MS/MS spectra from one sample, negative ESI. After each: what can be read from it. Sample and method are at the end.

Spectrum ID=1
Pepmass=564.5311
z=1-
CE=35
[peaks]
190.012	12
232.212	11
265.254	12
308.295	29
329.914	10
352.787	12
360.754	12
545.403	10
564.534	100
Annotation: Best ion formula, uncertain: C36H70NO3-. This scan alone may not settle the call. Elutes at 514 s.

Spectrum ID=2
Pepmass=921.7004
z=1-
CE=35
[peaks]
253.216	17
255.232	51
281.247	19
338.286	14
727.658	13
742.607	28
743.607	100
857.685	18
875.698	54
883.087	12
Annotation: Precursor loses CH2O2 to 875.698, CH2O2 + H2O to 857.685. Elutes at 525 s.

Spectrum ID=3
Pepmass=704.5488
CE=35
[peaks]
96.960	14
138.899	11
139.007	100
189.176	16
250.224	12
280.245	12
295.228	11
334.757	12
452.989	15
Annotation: Best ion formula, uncertain: C40H75NNaO7-. Another ion of the same compound would help confirm this. Much of the strong signal is not assigned to this ion. Elutes at 514 s.

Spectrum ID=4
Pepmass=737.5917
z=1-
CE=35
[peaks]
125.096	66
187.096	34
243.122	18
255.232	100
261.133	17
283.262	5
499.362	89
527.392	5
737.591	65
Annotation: Best ion formula, uncertain: C44H81O8-. Elutes at 503 s.
Peak formulas, by exact mass: 125.096 C8H13O-; 187.096 C9H15O4-; 243.122 C12H19O5-; 255.232 C16H31O2-; 261.133 C12H21O6-; 283.262 C18H35O2-; 499.362 C28H51O7-; 527.392 C30H55O7-; 737.591 C44H81O8- (precursor)

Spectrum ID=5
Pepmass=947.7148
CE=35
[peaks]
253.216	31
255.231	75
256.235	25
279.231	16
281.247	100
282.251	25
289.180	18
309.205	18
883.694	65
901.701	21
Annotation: Best ion formula, uncertain: C56H99O11-. Confidence 0.64. Elutes at 524 s.
Peak formulas, by exact mass: 253.216 C16H29O2-; 255.231 C16H31O2-; 279.231 C18H31O2-; 281.247 C18H33O2-; 289.180 C18H25O3-; 309.205 C18H29O4-; 883.694 C55H95O8- (CH2O2 + H2O lost)

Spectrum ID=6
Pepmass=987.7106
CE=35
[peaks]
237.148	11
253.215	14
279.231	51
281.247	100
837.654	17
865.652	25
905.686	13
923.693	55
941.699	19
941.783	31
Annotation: Precursor loses CH2O2 to 941.699, CH2O2 + H2O to 923.693. Elutes at 525 s.

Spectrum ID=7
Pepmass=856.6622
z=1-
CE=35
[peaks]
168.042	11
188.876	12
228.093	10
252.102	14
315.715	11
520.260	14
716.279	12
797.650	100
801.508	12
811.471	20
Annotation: Best ion formula, uncertain: C48H92N2O8P-. What was isolated is the M+1 isotope of that ion. Confidence 0.79. Elutes at 525 s.

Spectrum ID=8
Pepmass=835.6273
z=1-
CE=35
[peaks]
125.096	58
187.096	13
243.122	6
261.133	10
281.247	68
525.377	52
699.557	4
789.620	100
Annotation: Best ion formula, uncertain: C49H87O10-. Class: Glycerolipids. Confidence 0.76. Elutes at 503 s.
Peak formulas, by exact mass: 125.096 C8H13O-; 187.096 C9H15O4-; 243.122 C12H19O5-; 261.133 C12H21O6-; 281.247 C18H33O2-; 525.377 C30H53O7-; 699.557 C44H75O6-; 789.620 C48H85O8- (CH2O2 lost)

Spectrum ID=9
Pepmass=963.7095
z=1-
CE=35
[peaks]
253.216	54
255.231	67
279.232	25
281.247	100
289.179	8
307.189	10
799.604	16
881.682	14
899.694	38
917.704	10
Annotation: Best ion formula, uncertain: C56H99O12-. Confidence 0.58. Elutes at 524 s.
Peak formulas, by exact mass: 253.216 C16H29O2-; 255.231 C16H31O2-; 279.232 C18H31O2-; 281.247 C18H33O2-; 289.179 C18H25O3-; 307.189 C18H27O4-; 799.604 C49H83O8-; 881.682 C55H93O8- (CH6O4 lost); 899.694 C55H95O9- (CH2O2 + H2O lost); 917.704 C55H97O10- (CH2O2 lost)

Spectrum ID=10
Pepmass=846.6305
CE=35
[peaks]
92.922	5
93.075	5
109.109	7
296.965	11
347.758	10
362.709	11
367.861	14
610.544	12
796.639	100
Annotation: Best ion formula, uncertain: C46H88NO12-. Another ion of the same compound would help confirm this. Much of the strong signal is not assigned to this ion. Elutes at 502 s.

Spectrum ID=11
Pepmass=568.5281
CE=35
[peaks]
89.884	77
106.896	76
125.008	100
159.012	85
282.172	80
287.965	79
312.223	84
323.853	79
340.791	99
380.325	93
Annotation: Best ion formula, uncertain: C35H70NO4-. Another ion of the same compound would help confirm this. Much of the strong signal is not assigned to this ion. Elutes at 506 s.

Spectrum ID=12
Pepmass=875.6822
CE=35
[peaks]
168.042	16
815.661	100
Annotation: Probably SM 42:1;O3, C47H95N2O7P, as [M+HCOO]-. Confidence 0.83. Elutes at 516 s.
Peak formulas, by exact mass: 168.042 C4H11NO4P-; 815.661 C46H92N2O7P- (C2H4O2 lost)

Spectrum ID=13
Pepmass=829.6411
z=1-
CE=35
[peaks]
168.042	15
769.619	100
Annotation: Probably SM 40:2;O2, C45H89N2O6P, as [M+HCOO]-. Confidence 0.86. Elutes at 504 s.
Peak formulas, by exact mass: 168.042 C4H11NO4P-; 769.619 C44H86N2O6P- (C2H4O2 lost)

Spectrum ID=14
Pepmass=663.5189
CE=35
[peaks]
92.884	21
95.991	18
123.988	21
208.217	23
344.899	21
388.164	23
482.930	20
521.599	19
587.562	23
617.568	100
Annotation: Likely inorganic or metal-containing ion. Confidence 0.65. The spectrum may be mixed. Elutes at 517 s.

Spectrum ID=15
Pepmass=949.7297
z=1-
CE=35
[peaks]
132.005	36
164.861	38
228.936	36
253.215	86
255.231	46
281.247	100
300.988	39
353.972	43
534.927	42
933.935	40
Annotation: Best ion formula, uncertain: C63H97O6-. This scan alone may not settle the call. Much of the strong signal is not assigned to this ion. Elutes at 524 s.

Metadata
Sample origin: Homo sapiens
Instrument: Obitrap ID-X Tribrid
Decomposition stage: Skeletonised
Method: HILIC, negative ESI, metabolomics
Clinical group: deceased body donor
Time: 872 days post-mortem
Material: tibial bone
Project: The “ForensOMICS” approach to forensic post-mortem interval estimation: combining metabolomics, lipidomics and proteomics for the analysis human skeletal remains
